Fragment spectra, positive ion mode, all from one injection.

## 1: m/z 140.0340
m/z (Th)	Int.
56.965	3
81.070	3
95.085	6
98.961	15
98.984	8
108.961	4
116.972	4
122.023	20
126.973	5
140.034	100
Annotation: C6H6NO3+; most likely C6H5NO3 as [M+H]+. No structure assigned. Elutes at 2.0 min.

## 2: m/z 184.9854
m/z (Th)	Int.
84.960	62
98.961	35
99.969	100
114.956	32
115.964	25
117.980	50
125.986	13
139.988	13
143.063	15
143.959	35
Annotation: Likely inorganic or metal-containing ion. Elutes at 2.0 min.

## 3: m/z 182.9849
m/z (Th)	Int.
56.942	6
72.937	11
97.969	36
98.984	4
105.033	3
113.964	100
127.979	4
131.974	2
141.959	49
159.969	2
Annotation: Likely inorganic or metal-containing ion. Elutes at 2.0 min.

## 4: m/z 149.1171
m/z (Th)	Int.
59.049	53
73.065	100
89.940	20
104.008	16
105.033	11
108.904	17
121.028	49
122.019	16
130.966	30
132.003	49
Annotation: C7H17O3+; most likely C7H16O3 as [M+H]+. No structure assigned. Elutes at 2.0 min.

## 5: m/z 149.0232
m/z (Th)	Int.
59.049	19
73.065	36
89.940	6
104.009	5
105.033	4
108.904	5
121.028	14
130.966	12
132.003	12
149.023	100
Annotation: Ion formula probably C8H5O3+. This scan alone may not settle the call. Elutes at 2.0 min.

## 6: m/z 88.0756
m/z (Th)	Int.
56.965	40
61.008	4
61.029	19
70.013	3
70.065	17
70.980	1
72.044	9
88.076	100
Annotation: C4H10NO+; most likely C4H9NO as [M+H]+. No structure assigned. Elutes at 2.0 min.

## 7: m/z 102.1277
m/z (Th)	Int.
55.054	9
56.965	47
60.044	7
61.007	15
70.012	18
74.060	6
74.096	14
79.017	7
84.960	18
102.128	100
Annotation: Composition C6H16N+; not identified further. Elutes at 2.0 min.

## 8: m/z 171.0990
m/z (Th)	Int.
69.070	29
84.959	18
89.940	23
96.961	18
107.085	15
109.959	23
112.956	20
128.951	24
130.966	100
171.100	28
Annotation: Composition C7H16NaO3+; not identified further. Another ion of the same compound would help confirm this. Much of the strong signal is not assigned to this ion. Elutes at 2.0 min.

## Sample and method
Listed for the study as a whole: Aspergillaceae sp., Meruliaceae sp.
Instrument: Q Exactive Plus
Material: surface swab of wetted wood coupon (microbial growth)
Extract: ethanol swab extract
Method: reverse phase LC-MS/MS, Q Exactive Plus
Study: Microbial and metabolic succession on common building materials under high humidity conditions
